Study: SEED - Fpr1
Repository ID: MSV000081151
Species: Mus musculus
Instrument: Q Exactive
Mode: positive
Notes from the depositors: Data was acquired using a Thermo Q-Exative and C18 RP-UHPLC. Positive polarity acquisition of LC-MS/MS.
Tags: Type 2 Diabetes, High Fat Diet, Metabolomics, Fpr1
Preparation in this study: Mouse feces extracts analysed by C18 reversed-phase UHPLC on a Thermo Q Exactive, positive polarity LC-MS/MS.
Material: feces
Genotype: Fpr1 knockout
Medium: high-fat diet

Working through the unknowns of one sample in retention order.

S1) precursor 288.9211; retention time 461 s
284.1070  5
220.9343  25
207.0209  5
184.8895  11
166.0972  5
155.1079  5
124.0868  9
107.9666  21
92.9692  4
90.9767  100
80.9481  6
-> Likely inorganic or metal-containing ion. Estimated probability 0.80.

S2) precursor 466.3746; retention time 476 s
239.1485  51 [C10H23O6+]
225.7865  6
177.1111  7
133.0858  66
101.9333  6
98.1043  6
91.0946  6
89.0598  100
85.1012  11 [C6H13+]
80.9480  9
73.0286  49 [C3H5O2+]
71.0858  31 [C5H11+]
57.0704  33 [C4H9+]
-> C24H52NO7+; most likely C24H48O7 as [M+NH4]+. No structure assigned. Class: Carboxylic acids and derivatives. Estimated probability 0.90.
Ranked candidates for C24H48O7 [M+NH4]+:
- CCCCCCCCCCCCCC(=O)OCCOCCOCCOCCOCCO (7%)
- CCCCCCCCCCCCCOCCOCCOCCOCCOCCOC=O (in silico) (7%)
- CCCCCCCCCCCCOCCOCCOCCOCCOCCOC(C)=O (4%)
- not listed (82%)

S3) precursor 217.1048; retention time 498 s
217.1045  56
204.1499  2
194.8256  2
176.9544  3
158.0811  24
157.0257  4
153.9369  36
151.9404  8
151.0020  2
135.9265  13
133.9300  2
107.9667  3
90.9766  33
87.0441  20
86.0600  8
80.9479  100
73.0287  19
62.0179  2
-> Likely inorganic or metal-containing ion. Estimated probability 0.80.

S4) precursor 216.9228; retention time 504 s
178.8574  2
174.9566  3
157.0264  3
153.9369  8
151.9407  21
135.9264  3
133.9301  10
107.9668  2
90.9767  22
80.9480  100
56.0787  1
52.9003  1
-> Likely salt cluster ion: C2O2ClF3Na3+. Estimated probability 0.97.

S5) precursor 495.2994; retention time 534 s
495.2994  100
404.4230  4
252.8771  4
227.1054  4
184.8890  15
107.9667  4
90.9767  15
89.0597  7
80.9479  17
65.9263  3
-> Best ion formula, uncertain: C29H45NaO3P+. Another ion of the same compound would help confirm this.

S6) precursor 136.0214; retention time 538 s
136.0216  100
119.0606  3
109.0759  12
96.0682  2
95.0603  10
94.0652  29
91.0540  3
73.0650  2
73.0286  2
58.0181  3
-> No confident match or formula.

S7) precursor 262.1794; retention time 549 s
262.1799  100 [precursor]
216.2277  2
189.0908  4 [C12H13O2+ (C4H11N lost)]
184.8881  4
103.9536  2
87.0440  3 [C4H7O2+ (C12H17N lost)]
80.9481  29
58.0657  28 [C3H8N+]
57.0704  4 [C4H9+]
-> Composition C16H24NO2+; not identified further. This scan alone may not settle the call. Estimated probability 0.93.
Ranked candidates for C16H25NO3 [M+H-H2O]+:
- Axomadol, COc1cccc(C2(O)CC(O)CCC2CN(C)C)c1 (30%)
- not listed (70%)
